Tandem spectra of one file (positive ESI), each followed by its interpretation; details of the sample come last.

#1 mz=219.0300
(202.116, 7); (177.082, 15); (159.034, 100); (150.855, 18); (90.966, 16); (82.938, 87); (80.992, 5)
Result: Reads as inorganic or metal-containing ion. This scan alone may not settle the call. It comes off at 108 s.

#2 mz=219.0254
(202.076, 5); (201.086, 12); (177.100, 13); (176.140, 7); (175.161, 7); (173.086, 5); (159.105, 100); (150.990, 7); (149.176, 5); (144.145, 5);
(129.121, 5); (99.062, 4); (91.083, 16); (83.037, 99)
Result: Reads as inorganic or metal-containing ion. This scan alone may not settle the call. It comes off at 123 s.

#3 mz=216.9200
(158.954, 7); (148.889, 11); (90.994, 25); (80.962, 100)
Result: Reads as inorganic or metal-containing ion. This scan alone may not settle the call. It comes off at 104 s.

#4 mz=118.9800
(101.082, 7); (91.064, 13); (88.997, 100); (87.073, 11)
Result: Reads as inorganic or metal-containing ion. This scan alone may not settle the call. It comes off at 21 s.

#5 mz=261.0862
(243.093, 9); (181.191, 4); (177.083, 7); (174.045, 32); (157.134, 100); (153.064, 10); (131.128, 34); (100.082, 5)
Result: [M+Na]+ of C8H18N2O4S, probably 4-(2-Hydroxyethyl)-1-piperazineethanesulfonic acid, O=S(=O)(O)CCN1CCN(CCO)CC1. Class: Diazinanes. This scan alone may not settle the call. It comes off at 109 s.
Assigned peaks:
  157.134 C8H17N2O+ (piece *CCN1CCN(CCO)CC1)
  153.064 C5H10N2NaO2+
Candidates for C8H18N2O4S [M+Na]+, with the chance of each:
  4-(2-Hydroxyethyl)-1-piperazineethanesulfonic acid, O=S(=O)(O)CCN1CCN(CCO)CC1 (89%)
  none of these (11%)

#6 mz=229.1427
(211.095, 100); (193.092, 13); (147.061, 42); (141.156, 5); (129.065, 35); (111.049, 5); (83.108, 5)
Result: Composition C12H21O4+; not identified further. This scan alone may not settle the call. Some main peaks are unassigned, so the spectrum may be mixed. It comes off at 51 s.

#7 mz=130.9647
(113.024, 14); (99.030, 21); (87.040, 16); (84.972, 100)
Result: Reads as inorganic or metal-containing ion. This scan alone may not settle the call. It comes off at 87 s.

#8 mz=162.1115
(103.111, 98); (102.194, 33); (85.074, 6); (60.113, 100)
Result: Best ion formula, uncertain: C7H16NO3+. This scan alone may not settle the call. Some main peaks are unassigned, so the spectrum may be mixed. It comes off at 114 s.

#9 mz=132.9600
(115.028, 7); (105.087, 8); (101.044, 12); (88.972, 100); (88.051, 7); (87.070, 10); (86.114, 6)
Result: Reads as inorganic or metal-containing ion. This scan alone may not settle the call. It comes off at 54 s.

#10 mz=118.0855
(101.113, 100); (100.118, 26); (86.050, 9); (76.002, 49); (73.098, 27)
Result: Best ion formula, uncertain: C5H12NO2+. Some main peaks are unassigned, so the spectrum may be mixed. It comes off at 113 s.

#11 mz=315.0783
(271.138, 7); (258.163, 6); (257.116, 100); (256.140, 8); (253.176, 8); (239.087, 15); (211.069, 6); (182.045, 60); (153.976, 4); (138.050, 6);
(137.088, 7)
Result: Best ion formula, uncertain: C10H16N2NaO8+. This scan alone may not settle the call. Some main peaks are unassigned, so the spectrum may be mixed. It comes off at 164 s.

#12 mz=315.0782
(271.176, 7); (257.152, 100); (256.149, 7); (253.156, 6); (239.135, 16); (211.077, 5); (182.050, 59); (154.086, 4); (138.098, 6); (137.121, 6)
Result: Best ion formula, uncertain: C10H16N2NaO8+. This scan alone may not settle the call. Some main peaks are unassigned, so the spectrum may be mixed. It comes off at 130 s.

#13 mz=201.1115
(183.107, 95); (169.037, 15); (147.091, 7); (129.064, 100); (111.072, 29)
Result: Best ion formula, uncertain: C10H17O4+. This scan alone may not settle the call. Some main peaks are unassigned, so the spectrum may be mixed. It comes off at 79 s.

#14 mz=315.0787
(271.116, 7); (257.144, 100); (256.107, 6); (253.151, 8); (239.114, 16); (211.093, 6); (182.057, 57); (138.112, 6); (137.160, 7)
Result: Best ion formula, uncertain: C10H16N2NaO8+. This scan alone may not settle the call. Some main peaks are unassigned, so the spectrum may be mixed. It comes off at 221 s.

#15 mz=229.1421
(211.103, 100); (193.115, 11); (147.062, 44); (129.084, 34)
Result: Best ion formula, uncertain: C12H21O4+. This scan alone may not settle the call. Some main peaks are unassigned, so the spectrum may be mixed. It comes off at 7 s.

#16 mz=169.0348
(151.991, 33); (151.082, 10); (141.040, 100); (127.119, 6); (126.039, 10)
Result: [M+H]+ of C5H4N4O3, probably Uric acid, O=c1[nH]c(=O)c2[nH]c(O)nc2[nH]1. This scan alone may not settle the call. It comes off at 231 s.
Assigned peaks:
  141.040 C4H5N4O2+ loss of CO
Candidates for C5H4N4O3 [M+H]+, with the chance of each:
  Uric acid, O=c1[nH]c(=O)c2[nH]c(O)nc2[nH]1 (72%)
  none of these (28%)

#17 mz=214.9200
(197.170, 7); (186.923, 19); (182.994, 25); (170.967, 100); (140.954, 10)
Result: Reads as inorganic or metal-containing ion. This scan alone may not settle the call. It comes off at 96 s.

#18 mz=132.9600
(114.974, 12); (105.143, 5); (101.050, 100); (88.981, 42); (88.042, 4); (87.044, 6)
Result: Reads as inorganic or metal-containing ion. This scan alone may not settle the call. It comes off at 86 s.

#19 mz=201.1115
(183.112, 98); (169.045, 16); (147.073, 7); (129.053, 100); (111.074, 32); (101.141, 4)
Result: Best ion formula, uncertain: C10H17O4+. This scan alone may not settle the call. Some main peaks are unassigned, so the spectrum may be mixed. It comes off at 51 s.

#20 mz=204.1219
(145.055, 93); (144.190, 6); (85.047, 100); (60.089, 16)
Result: Composition C9H18NO4+; not identified further. This scan alone may not settle the call. Some main peaks are unassigned, so the spectrum may be mixed. It comes off at 120 s.

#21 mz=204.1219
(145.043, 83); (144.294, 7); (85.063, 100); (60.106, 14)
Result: Composition C9H18NO4+; not identified further. This scan alone may not settle the call. Some main peaks are unassigned, so the spectrum may be mixed. It comes off at 119 s.

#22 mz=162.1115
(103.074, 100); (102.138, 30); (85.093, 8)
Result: Best ion formula, uncertain: C7H16NO3+. This scan alone may not settle the call. It comes off at 134 s.
Assigned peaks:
  103.074 C5H11O2+ loss of C2H5NO

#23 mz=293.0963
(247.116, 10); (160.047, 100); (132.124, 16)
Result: [M+H]+ of C10H16N2O8, probably EDTA, O=C(O)CN(CCN(CC(=O)O)CC(=O)O)CC(=O)O. Class: Carboxylic acids and derivatives. This scan alone may not settle the call. It comes off at 120 s.
Candidates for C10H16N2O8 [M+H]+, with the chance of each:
  EDTA, O=C(O)CN(CCN(CC(=O)O)CC(=O)O)CC(=O)O (86%)
  none of these (14%)

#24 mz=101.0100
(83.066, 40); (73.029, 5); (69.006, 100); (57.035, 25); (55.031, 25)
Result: Reads as inorganic or metal-containing ion. This scan alone may not settle the call. It comes off at 88 s.

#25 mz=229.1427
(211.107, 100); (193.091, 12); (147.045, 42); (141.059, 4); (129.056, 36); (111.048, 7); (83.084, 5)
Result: Best ion formula, uncertain: C12H21O4+. This scan alone may not settle the call. Some main peaks are unassigned, so the spectrum may be mixed. It comes off at 79 s.

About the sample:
Source: Homo sapiens
MS platform: LTQ Orbitrap Velos (Thermo Scientific)
Preparation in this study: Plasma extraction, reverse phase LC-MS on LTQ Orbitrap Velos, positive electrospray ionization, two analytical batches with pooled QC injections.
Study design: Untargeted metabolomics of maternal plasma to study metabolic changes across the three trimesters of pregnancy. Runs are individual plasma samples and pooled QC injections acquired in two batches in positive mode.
This injection: material: maternal plasma
Study: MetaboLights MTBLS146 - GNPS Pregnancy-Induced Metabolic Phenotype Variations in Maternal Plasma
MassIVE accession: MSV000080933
